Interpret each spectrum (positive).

{"spectrum_id": "S1", "precursor_charge": "1+", "precursor_mz": 277.1908, "mz_array": [206.118, 277.191, 149.024, 84.081, 238.930, 207.121, 107.049, 70.065, 150.128, 149.060, 253.880, 97.065, 159.117, 121.065, 130.086, 123.080, 213.923, 179.107], "intensity_array": [1000, 978, 309, 142, 133, 125, 90, 86, 84, 65, 64, 63, 60, 56, 51, 50, 49, 49], "ion": ["C12H16NO2+", "C16H25N2O2+ (precursor)", "", "C5H10N+", "", "", "C7H7O+", "C4H8N+", "C10H16N+", "C9H9O2+", "", "C6H9O+", "C12H15+", "C8H9O+", "C6H12NO2+", "C8H11O+", "", "C11H15O2+"]}
Annotation: Ion C16H25N2O2+, likely [M+H]+ of C16H24N2O2; structure open. It comes off at 1.0 min.

{"spectrum_id": "S2", "precursor_charge": "1+", "precursor_mz": 730.1678, "mz_array": [303.138, 136.062, 201.069, 159.059, 304.140, 348.070, 184.097, 175.054, 142.086, 634.889, 551.716, 534.756, 99.055, 625.257, 520.915, 524.521, 278.993, 131.907], "intensity_array": [1000, 289, 231, 215, 171, 136, 115, 108, 84, 78, 72, 72, 64, 62, 61, 59, 59, 53], "ion": ["", "C5H6N5+", "", "C6H11N2OS+", "", "", "", "", "", "", "", "", "C4H7N2O+", "", "", "", "", ""]}
Annotation: Tentatively 3'-dephospho-acetyl-coenzyme A, CC(=O)SCCNC(=O)CCNC(=O)C(O)C(C)(C)COP(=O)(O)OP(=O)(O)OCC1OC(n2cnc3c(N)ncnc32)C(O)C1O (C23H37N7O14P2S, [M+H]+). Likely class: Fatty Acyls. It comes off at 1.3 min.
Possible structures for C23H37N7O14P2S [M+H]+ (probability): 69% 3'-dephospho-acetyl-coenzyme A, CC(=O)SCCNC(=O)CCNC(=O)C(O)C(C)(C)COP(=O)(O)OP(=O)(O)OCC1OC(n2cnc3c(N)ncnc32)C(O)C1O; 31% other

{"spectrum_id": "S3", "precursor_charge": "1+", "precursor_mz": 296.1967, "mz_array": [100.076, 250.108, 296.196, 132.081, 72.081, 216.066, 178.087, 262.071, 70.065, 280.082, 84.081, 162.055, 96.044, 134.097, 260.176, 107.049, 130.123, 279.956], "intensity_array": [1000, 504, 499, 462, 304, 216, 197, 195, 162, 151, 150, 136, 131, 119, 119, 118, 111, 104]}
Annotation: Mass differences fit 2 H2O to 260.176. Low-mass fragments fit 134.097 C9H12N+, 132.081 C9H10N+, 130.123 C7H16NO+, 107.049 C7H7O+, 100.076 C5H10NO+, 96.044 C5H6NO+, 84.081 C5H10N+, 72.081 C4H10N+, 70.065 C4H8N+. It comes off at 1.2 min.

{"spectrum_id": "S4", "precursor_charge": "1+", "precursor_mz": 262.1656, "mz_array": [86.097, 70.065, 238.930, 150.058, 256.940, 162.055, 101.060, 245.093, 118.050, 121.065, 135.081, 227.128, 91.892, 121.101, 209.154, 83.049, 191.143, 131.086], "intensity_array": [1000, 614, 189, 164, 135, 115, 94, 78, 75, 73, 73, 72, 70, 63, 63, 58, 57, 56], "ion": ["C5H12N+", "C4H8N+", "", "", "", "", "C5H9O2+", "", "C4H8NO3+", "C8H9O+", "C9H11O+", "C12H19O4+", "", "", "", "C5H7O+", "", "C10H11+"]}
Annotation: Ion C12H24NO5+, likely [M+H]+ of C12H23NO5; structure open. A better scan would help confirm this. It comes off at 1.3 min.
Possible structures for C12H23NO5 [M+H]+ (probability): 9% CC(C)CC(NC(=O)C(O)C(C)(C)CO)C(=O)O; 3% CCC(C)C(NC(=O)C(O)C(C)(C)CO)C(=O)O (in silico); 88% other

{"spectrum_id": "S5", "precursor_charge": "1+", "precursor_mz": 295.2021, "mz_array": [100.076, 295.202, 72.081, 278.176, 267.884, 107.049, 250.108, 130.123, 70.066, 220.133, 132.081, 262.071, 280.082, 279.957, 280.155, 216.066, 136.040, 162.055], "intensity_array": [1000, 801, 769, 444, 439, 298, 242, 234, 233, 215, 199, 174, 134, 132, 130, 120, 119, 118], "ion": ["C5H10NO+", "C16H27N2O3+ (precursor)", "C4H10N+", "C16H24NO3+", "", "C7H7O+", "", "C7H16NO+", "C4H8N+", "C13H18NO2+", "C9H10N+", "", "", "", "", "", "C7H6NO2+", "C9H8NO2+"]}
Annotation: Best ion formula, uncertain: C16H27N2O3+. It comes off at 1.2 min.

{"spectrum_id": "S6", "precursor_charge": "1+", "precursor_mz": 256.1548, "mz_array": [149.060, 163.076, 112.051, 105.034, 89.060, 59.050, 239.149, 84.081, 84.960, 155.082, 95.086, 70.066, 238.931, 133.086, 121.065, 216.951, 123.081, 137.096], "intensity_array": [1000, 999, 526, 437, 410, 290, 234, 156, 155, 154, 143, 143, 143, 143, 130, 114, 111, 111], "ion": ["", "C10H11O2+", "", "C7H5O+", "C4H9O2+", "C3H7O+", "", "C5H10N+", "", "", "C7H11+", "C4H8N+", "", "C6H13O3+", "C8H9O+", "", "C8H11O+", "C9H13O+"]}
Annotation: The ion is C13H22NO4+. Another ion of the same compound would help confirm this. It comes off at 1.4 min.

{"spectrum_id": "S7", "precursor_charge": "1+", "precursor_mz": 281.1501, "mz_array": [281.150, 147.092, 266.925, 242.023, 120.081, 105.034, 265.940, 87.044, 163.076, 238.930, 121.065, 86.097, 256.940, 138.022, 148.095, 162.055, 210.937, 89.060], "intensity_array": [1000, 258, 174, 94, 54, 39, 37, 35, 34, 32, 31, 29, 28, 28, 24, 23, 22, 22], "ion": ["C14H21N2O4+ (precursor)", "C9H11N2+", "", "", "C8H10N+", "C7H5O+", "", "C4H7O2+", "C10H11O2+", "", "C8H9O+", "C5H12N+", "", "", "", "C9H8NO2+", "", ""]}
Annotation: [M+H]+ of C14H20N2O4; a weak lead is COc1cc(C=CC(=O)NCC(O)CCN)ccc1O or something close to it. A better scan would help confirm this. It comes off at 1.4 min.
Possible structures for C14H20N2O4 [M+H]+ (probability): 33% COc1cc(C=CC(=O)NCC(O)CCN)ccc1O; 9% COc1cc(C=CC(O)=NCCC(O)CN)ccc1O; 58% other

{"spectrum_id": "S8", "precursor_charge": "1+", "precursor_mz": 336.2285, "mz_array": [206.118, 336.229, 276.135, 258.124, 295.878, 110.060, 207.121, 107.049, 123.079, 267.883, 114.091, 318.145, 247.072, 246.124, 162.055, 236.985, 84.081, 275.066], "intensity_array": [1000, 732, 297, 158, 141, 130, 113, 110, 104, 77, 76, 71, 66, 61, 57, 54, 47, 47], "ion": ["C12H16NO2+", "C18H30N3O3+ (precursor)", "", "", "", "C6H8NO+", "", "C7H7O+", "C6H9N3+•", "", "C6H12NO+", "", "", "", "C9H8NO2+", "", "C5H10N+", ""]}
Annotation: Ion C18H30N3O3+, likely [M+H]+ of C18H29N3O3; structure open. A better scan would help confirm this. It comes off at 1.4 min.

{"spectrum_id": "S9", "precursor_charge": "1+", "precursor_mz": 274.2016, "mz_array": [274.202, 126.022, 149.060, 121.065, 256.191, 196.170, 116.071, 150.063, 194.190, 70.066, 86.097, 108.012, 116.107, 107.049, 257.194, 122.068, 238.180, 212.201], "intensity_array": [1000, 458, 456, 247, 215, 92, 60, 47, 46, 42, 38, 38, 36, 35, 28, 22, 21, 21], "ion": ["C14H28NO4+ (precursor)", "", "C9H9O2+", "C8H9O+", "C14H26NO3+", "C12H22NO+", "C5H10NO2+", "", "C13H24N+", "C4H8N+", "C5H12N+", "", "C6H14NO+", "C7H7O+", "", "", "C14H24NO2+", "C13H26NO+"]}
Annotation: Ion C14H28NO4+, likely [M+H]+ of C14H27NO4; structure open. It comes off at 1.1 min.
Possible structures for C14H27NO4 [M+H]+ (probability): 12% CC1NC(CCCCCC(O)CC(=O)O)CCC1O (in silico); 3% CCCC(O)CC1CCCC(CC(O)CC(=O)O)N1 (in silico); 85% other

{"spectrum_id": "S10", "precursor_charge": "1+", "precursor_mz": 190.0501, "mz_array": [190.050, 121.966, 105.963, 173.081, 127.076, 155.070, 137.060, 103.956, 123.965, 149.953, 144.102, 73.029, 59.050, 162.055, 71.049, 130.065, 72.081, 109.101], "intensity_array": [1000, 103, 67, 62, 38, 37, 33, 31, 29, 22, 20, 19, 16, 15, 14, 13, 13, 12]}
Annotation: The ion is C10H8NO3+. A better scan would help confirm this. It comes off at 1.2 min.

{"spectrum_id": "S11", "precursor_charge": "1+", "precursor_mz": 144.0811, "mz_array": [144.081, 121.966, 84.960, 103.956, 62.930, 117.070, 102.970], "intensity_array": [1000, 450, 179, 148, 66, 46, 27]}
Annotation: Reads as inorganic or metal-containing ion. A better scan would help confirm this. It comes off at 1.4 min.

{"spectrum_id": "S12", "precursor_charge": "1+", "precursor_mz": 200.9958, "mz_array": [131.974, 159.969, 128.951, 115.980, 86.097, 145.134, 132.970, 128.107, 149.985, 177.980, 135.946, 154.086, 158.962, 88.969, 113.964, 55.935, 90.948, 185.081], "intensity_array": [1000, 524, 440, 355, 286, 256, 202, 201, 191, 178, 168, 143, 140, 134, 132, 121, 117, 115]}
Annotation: Reads as inorganic or metal-containing ion. It comes off at 1.4 min.

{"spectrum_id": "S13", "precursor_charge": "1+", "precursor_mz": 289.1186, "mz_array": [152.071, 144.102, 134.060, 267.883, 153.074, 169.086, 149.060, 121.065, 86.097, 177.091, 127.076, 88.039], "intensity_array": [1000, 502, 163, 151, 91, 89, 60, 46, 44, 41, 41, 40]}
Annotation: Ranked ion formulas (unconfirmed): C15H17N2O4+, score 0.52. The first would be C15H16N2O4 as [M+H]+. Under C15H17N2O4+: peaks explained: 177.091 C11H13O2+, 169.086 C9H13O3+, 152.071 C8H10NO2+, 149.060 C9H9O2+, 134.060 C8H8NO+, 127.076 C7H11O2+, 121.065 C8H9O+, 88.039 C3H6NO2+, 86.097 C5H12N+. It comes off at 1.4 min.

{"spectrum_id": "S14", "precursor_charge": "1+", "precursor_mz": 326.0385, "mz_array": [326.038, 308.027, 233.037, 261.032, 260.024, 70.066, 213.124, 246.044, 95.061, 295.019, 232.029, 116.071, 86.097, 84.081, 183.149, 211.144, 144.081, 138.103], "intensity_array": [1000, 885, 442, 358, 308, 255, 220, 176, 144, 137, 127, 108, 107, 103, 88, 86, 86, 84], "ion": ["C11H12N5O3S2+ (precursor)", "C11H10N5O2S2+", "C9H7N5OS+•", "C10H7N5O2S+•", "C10H6N5O2S+", "C4H8N+", "", "C10H8N5OS+", "C5H7N2+", "C10H9N5O2S2+•", "C9H6N5OS+", "", "", "", "", "", "", ""]}
Annotation: [M+H]+ of C11H11N5O3S2, probably Urothion, CSc1c(C(O)CO)sc2nc3nc(N)[nH]c(=O)c3nc12. Likely class: Pteridines and derivatives. It comes off at 1.4 min.
Possible structures for C11H11N5O3S2 [M+H]+ (probability): 74% Urothion, CSc1c(C(O)CO)sc2nc3nc(N)[nH]c(=O)c3nc12; 26% other

{"spectrum_id": "S15", "precursor_charge": "1+", "precursor_mz": 263.0465, "mz_array": [159.092, 86.097, 181.074, 150.059, 122.071, 183.090, 164.107, 160.095, 101.060, 246.059, 130.065, 87.100, 69.070], "intensity_array": [1000, 958, 254, 138, 124, 118, 110, 97, 55, 54, 50, 43, 42], "ion": ["C10H11N2+", "", "C10H10N2Na+", "", "", "C10H12N2Na+", "", "", "C5H9O2+", "", "C9H8N+", "", "C5H9+"]}
Annotation: Ion C10H12N2NaO3S+, likely [M+Na]+ of C10H12N2O3S; structure open. It comes off at 1.0 min.

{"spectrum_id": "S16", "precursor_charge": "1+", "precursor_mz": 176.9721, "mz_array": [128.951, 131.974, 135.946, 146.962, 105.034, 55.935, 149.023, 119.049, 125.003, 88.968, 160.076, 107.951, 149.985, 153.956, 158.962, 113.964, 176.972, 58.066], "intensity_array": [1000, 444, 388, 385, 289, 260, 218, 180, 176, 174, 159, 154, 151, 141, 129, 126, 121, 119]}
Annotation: Reads as inorganic or metal-containing ion. It comes off at 1.3 min.

{"spectrum_id": "S17", "precursor_charge": "1+", "precursor_mz": 227.0794, "mz_array": [116.071, 86.097, 149.060, 227.078, 70.065, 105.034, 182.058, 96.006], "intensity_array": [1000, 604, 257, 109, 101, 54, 44, 43], "ion": ["C5H10NO2+", "", "C9H9O2+", "C11H12N2NaO2+ (precursor)", "C4H8N+", "C7H5O+", "C10H9NNaO+", "C2H3NNaO2+"]}
Annotation: Tentatively Tryptophan, NC(Cc1c[nH]c2ccccc12)C(=O)O (C11H12N2O2, [M+Na]+). It comes off at 1.0 min.
Possible structures for C11H12N2O2 [M+Na]+ (probability): 57% Tryptophan, NC(Cc1c[nH]c2ccccc12)C(=O)O; 43% other

{"spectrum_id": "S18", "precursor_charge": "1+", "precursor_mz": 234.1341, "mz_array": [217.107, 147.044, 193.930, 104.071, 188.071, 74.060, 216.123, 234.134, 190.134, 155.070, 86.060, 173.081, 198.113, 84.081, 162.103, 97.065, 101.060, 95.061], "intensity_array": [1000, 632, 624, 620, 607, 594, 521, 489, 464, 448, 402, 379, 270, 265, 259, 246, 245, 241], "ion": ["C10H17O5+", "", "", "C4H10NO2+", "", "C3H8NO+", "C10H18NO4+", "C10H20NO5+ (precursor)", "", "C8H11O3+", "C4H8NO+", "C8H13O4+", "C10H16NO3+", "C5H10N+", "", "C6H9O+", "C5H9O2+", ""]}
Annotation: Ion C10H20NO5+, likely [M+H]+ of C10H19NO5; structure open. It comes off at 1.2 min.

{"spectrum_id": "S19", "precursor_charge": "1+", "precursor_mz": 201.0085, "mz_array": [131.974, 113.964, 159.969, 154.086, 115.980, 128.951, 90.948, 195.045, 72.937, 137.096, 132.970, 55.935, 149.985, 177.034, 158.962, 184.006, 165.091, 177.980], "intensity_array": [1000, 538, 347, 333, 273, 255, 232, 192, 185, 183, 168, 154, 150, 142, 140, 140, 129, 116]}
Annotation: Reads as inorganic or metal-containing ion. It comes off at 1.2 min.

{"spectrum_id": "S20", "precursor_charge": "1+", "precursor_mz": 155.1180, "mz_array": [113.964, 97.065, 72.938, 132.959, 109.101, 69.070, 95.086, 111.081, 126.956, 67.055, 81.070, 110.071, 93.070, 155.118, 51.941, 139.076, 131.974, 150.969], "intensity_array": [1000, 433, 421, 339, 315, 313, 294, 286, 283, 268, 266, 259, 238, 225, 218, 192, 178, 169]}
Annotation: Best ion formula, uncertain: C8H15N2O+. It comes off at 1.1 min.

{"spectrum_id": "S21", "precursor_charge": "1+", "precursor_mz": 265.1195, "mz_array": [158.060, 122.071, 256.940, 146.060, 247.108, 159.064, 163.076, 238.930, 105.034, 144.048, 130.065, 175.087, 265.118], "intensity_array": [1000, 334, 153, 142, 115, 111, 87, 82, 77, 76, 62, 45, 45], "ion": ["C10H8NO+", "", "", "C9H8NO+", "C13H15N2O3+", "", "C10H11O2+", "", "C7H5O+", "", "C9H8N+", "C10H11N2O+", "C13H17N2O4+ (precursor)"]}
Annotation: Best ion formula, uncertain: C13H17N2O4+. A better scan would help confirm this. It comes off at 1.2 min.

{"spectrum_id": "S22", "precursor_charge": "1+", "precursor_mz": 295.1658, "mz_array": [86.097, 295.165, 267.883, 182.129, 101.060, 177.102, 162.055, 55.055, 149.108, 178.086, 182.081, 70.066, 69.070, 195.113, 148.004, 100.076, 165.055, 72.081], "intensity_array": [1000, 415, 138, 124, 123, 104, 84, 78, 78, 67, 63, 63, 55, 54, 53, 53, 51, 51], "ion": ["C5H12N+", "C15H23N2O4+ (precursor)", "", "", "C5H9O2+", "C10H13N2O+", "C9H8NO2+", "C4H7+", "C9H13N2+", "C10H12NO2+", "C9H12NO3+", "C4H8N+", "C5H9+", "C10H15N2O2+", "", "C5H10NO+", "C9H9O3+", "C4H10N+"]}
Annotation: [M+H]+ of C15H22N2O4; a weak lead is H-Leu-Tyr-OH, CC(C)CC(N)C(=O)NC(Cc1ccc(O)cc1)C(=O)O or something close to it. Likely class: Carboxylic acids and derivatives. It comes off at 1.1 min.

{"spectrum_id": "S23", "precursor_charge": "1+", "precursor_mz": 316.1548, "mz_array": [316.155, 149.060, 216.102, 150.063, 101.060, 105.034, 285.136, 55.055, 185.084, 217.106, 299.102, 83.049], "intensity_array": [1000, 584, 286, 185, 98, 90, 90, 87, 58, 40, 29, 24], "ion": ["C18H22NO4+ (precursor)", "C9H9O2+", "C13H14NO2+", "", "C5H9O2+", "C7H5O+", "C17H19NO3+•", "C4H7+", "", "", "", "C5H7O+"]}
Annotation: Best ion formula, uncertain: C18H22NO4+. It comes off at 1.4 min.

{"spectrum_id": "S24", "precursor_charge": "1+", "precursor_mz": 302.1392, "mz_array": [285.124, 302.139, 105.070, 163.076, 202.086, 105.034, 86.097, 85.029, 111.117, 72.081, 101.060, 158.118, 84.081, 70.065, 213.139, 203.090, 225.102, 143.070], "intensity_array": [1000, 986, 618, 509, 465, 250, 182, 155, 134, 123, 121, 120, 107, 102, 96, 82, 81, 80], "ion": ["", "C17H20NO4+ (precursor)", "C8H9+", "C10H11O2+", "C12H12NO2+", "C7H5O+", "C5H12N+", "C4H5O2+", "C8H15+", "C4H10N+", "C5H9O2+", "", "C5H10N+", "C4H8N+", "", "", "", "C7H11O3+"]}
Annotation: Best ion formula, uncertain: C17H20NO4+. It comes off at 1.2 min.

{"spectrum_id": "S25", "precursor_charge": "1+", "precursor_mz": 354.1178, "mz_array": [162.055, 190.050, 209.129, 255.135, 163.058, 81.034, 144.102, 69.034, 259.108, 221.056, 84.081, 159.092, 70.066, 146.060, 129.055, 86.097, 276.134, 111.044], "intensity_array": [1000, 159, 143, 133, 132, 129, 117, 116, 115, 111, 108, 99, 78, 77, 72, 59, 58, 55], "ion": ["C9H8NO2+", "C10H8NO3+", "", "", "", "C5H5O+", "C7H14NO2+", "C4H5O+", "", "", "C5H10N+", "", "C4H8N+", "C9H8NO+", "C6H9O3+", "C5H12N+", "", "C6H7O2+"]}
Annotation: Best ion formula, uncertain: C16H20NO8+. A better scan would help confirm this. It comes off at 1.2 min.
Possible structures for C16H19NO8 [M+H]+ (probability): 7% O=C(Cc1c[nH]c2ccc(O)cc12)OC1C(O)C(O)C(O)C(O)C1O (in silico); 4% 2-oxindole-3-acetyl-glucose, O=C(CC1C(=O)Nc2ccccc21)OC1OC(CO)C(O)C(O)C1O; 89% other

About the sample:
Species: Mus musculus
Mass spectrometer: Q Exactive
Method: C18 positive mode DDA Q Exactive
Material: feces
Project: Maternal Infant Mouse Antibiotics
MassIVE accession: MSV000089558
